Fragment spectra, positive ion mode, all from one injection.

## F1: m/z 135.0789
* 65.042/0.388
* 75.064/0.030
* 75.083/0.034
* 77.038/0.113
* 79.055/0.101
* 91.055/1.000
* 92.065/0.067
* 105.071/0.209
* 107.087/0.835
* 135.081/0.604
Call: Low-mass fragments fit 91.055 C7H7+, 77.038 C6H5+. Eluted at 38 s.

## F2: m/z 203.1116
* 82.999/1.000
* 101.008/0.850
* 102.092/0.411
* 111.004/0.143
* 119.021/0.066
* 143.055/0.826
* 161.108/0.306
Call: Unassigned. Eluted at 179 s.

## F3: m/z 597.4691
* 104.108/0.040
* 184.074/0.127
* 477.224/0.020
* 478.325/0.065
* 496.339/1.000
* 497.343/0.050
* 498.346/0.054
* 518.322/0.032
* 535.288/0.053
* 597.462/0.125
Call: Composition C30H65N2O9+; not identified further. This ion alone may not settle the call. Eluted at 91 s.

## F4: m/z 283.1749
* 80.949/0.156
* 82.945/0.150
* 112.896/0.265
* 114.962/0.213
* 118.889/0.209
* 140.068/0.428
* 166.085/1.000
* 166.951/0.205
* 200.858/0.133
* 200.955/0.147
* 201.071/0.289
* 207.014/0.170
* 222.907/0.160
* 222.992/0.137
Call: Tentative composition C12H27O7+. The call may need more than this one scan. Eluted at 21 s.

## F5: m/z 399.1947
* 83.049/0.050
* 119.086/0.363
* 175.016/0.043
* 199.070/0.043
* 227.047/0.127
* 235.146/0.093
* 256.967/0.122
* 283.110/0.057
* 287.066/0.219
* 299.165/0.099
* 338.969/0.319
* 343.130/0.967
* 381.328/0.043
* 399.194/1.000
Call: Low-mass fragments fit 119.086 C9H11+, 83.049 C5H7O+. Eluted at 56 s.

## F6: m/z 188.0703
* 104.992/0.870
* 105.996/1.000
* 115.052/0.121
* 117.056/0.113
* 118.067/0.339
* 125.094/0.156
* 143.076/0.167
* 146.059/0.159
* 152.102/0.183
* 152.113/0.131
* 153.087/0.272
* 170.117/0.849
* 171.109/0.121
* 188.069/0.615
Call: Neutral losses: C2H2O to 146.059. Eluted at 21 s.

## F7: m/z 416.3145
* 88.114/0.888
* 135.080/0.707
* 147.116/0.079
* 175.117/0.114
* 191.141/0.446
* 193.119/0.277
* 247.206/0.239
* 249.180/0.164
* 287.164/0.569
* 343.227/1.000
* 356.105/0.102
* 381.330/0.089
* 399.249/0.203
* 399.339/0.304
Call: Low-mass fragments fit 147.116 C11H15+. Eluted at 260 s.

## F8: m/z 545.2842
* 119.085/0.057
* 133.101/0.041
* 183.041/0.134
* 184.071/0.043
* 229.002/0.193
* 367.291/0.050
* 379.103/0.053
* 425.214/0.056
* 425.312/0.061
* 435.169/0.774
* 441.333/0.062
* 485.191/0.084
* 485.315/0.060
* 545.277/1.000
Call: Low-mass fragments fit 133.101 C10H13+, 119.085 C9H11+. Eluted at 185 s.

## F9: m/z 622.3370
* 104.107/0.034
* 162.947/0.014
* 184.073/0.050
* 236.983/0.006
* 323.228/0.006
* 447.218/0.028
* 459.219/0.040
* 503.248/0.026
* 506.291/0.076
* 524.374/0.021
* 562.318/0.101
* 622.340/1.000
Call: Neutral losses: C2H4O2 to 562.318. Low-mass fragments fit 104.107 C5H14NO+. Eluted at 145 s.

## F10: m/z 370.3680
* 88.112/1.000 "C5H14N+"
* 100.111/0.034
* 102.128/0.025
* 127.090/0.053
* 173.121/0.029
* 310.023/0.024
* 325.292/0.040
* 329.244/0.198
* 335.259/0.025
* 335.289/0.025
* 353.161/0.025
* 353.335/0.059
* 370.368/0.223 "C23H48NO2+ (precursor)"
Call: Tentative composition C23H48NO2+. The call may need more than this one scan. Estimated probability 0.54. Eluted at 182 s.
Possible structures (probability): Choline stearate, CCCCCCCCCCCCCCCCCC(=O)OCC[N+](C)(C)C as [M]+, p=0.18; NAE 21:0, CCCCCCCCCCCCCCCCCCCCC(=O)NCCO as [M+H]+, p=0.12; N-(3-hydroxypropyl)icosanamide, CCCCCCCCCCCCCCCCCCCC(=O)NCCCO as [M+H]+, p=0.04; other, p=0.66

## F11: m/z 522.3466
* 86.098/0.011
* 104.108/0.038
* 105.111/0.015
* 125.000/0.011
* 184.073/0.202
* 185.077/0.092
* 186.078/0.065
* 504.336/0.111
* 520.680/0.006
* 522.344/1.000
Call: Composition C26H51NO7P+; not identified further. What was isolated is the M+2 isotope of that ion. Eluted at 75 s.

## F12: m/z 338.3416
* 57.073/0.106
* 69.072/0.155
* 81.071/0.097
* 83.087/0.170
* 95.086/0.116 "C7H11+"
* 97.102/0.158 "C7H13+"
* 111.117/0.092 "C8H15+"
* 121.101/0.140 "C9H13+"
* 135.117/0.194 "C10H15+"
* 149.132/0.161 "C11H17+"
* 163.148/0.106 "C12H19+"
* 303.305/0.548 "C22H39+ (H2O + NH3 lost)"
* 321.316/0.731 "C22H41O+ (NH3 lost)"
* 338.342/1.000 "C22H44NO+ (precursor)"
Call: A weak lead: FA 22:1 amide, C22H43NO, [M+H]+. Estimated probability 0.51. Eluted at 269 s.

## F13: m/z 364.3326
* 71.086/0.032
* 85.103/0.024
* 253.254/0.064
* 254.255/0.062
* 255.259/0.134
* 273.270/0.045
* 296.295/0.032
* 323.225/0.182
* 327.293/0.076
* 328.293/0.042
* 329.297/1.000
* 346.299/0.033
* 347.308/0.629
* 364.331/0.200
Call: Neutral losses: NH3 to 347.308, H2O + NH3 to 329.297. Eluted at 189 s.

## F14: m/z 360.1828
* 105.034/0.203 "C7H5O+"
* 163.075/1.000 "C10H11O2+"
* 343.153/0.262 "C20H23O5+ (NH3 lost)"
* 360.179/0.080 "C20H26NO5+ (precursor)"
Call: Tentatively Di(propylene glycol) dibenzoate, CC(COCC(C)OC(=O)c1ccccc1)OC(=O)c1ccccc1 or a related isomer (C20H22O5, [M+NH4]+). Estimated probability 0.58. Eluted at 54 s.
Possible structures for C20H22O5 [M+NH4]+ (probability): Di(propylene glycol) dibenzoate, CC(COCC(C)OC(=O)c1ccccc1)OC(=O)c1ccccc1, p=0.40; 3-(3-benzoyloxypropoxy)propyl benzoate, O=C(OCCCOCCCOC(=O)c1ccccc1)c1ccccc1, p=0.08; 2-(2-benzoyloxypropoxy)propyl benzoate, CC(COC(=O)c1ccccc1)OCC(C)OC(=O)c1ccccc1, p=0.04; 2-(1-benzoyloxypropan-2-yloxy)propyl benzoate, CC(COC(=O)c1ccccc1)OC(C)COC(=O)c1ccccc1, p=0.03; other, p=0.45

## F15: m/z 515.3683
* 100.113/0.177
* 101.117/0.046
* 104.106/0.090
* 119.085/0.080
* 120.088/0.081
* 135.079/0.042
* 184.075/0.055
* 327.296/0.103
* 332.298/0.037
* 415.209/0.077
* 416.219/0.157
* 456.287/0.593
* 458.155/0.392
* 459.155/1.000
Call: Low-mass fragments fit 119.085 C9H11+, 104.106 C5H14NO+, 100.113 C6H14N+. Eluted at 116 s.

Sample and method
Organism or sample type: Rattus norvegicus
Study design: Plasma metabolomics of rats selected for high or low response to training (HRT, LRT) or high or low intrinsic running capacity (HCR, LCR). Aged rats were trained or left untrained, and young, mature and old animals were compared.
This injection: treatment: untrained control; sex: Female; strain: low responder to training (LRT); time: 106 week of age; material: plasma; method: RP LC-QTOF
Dataset: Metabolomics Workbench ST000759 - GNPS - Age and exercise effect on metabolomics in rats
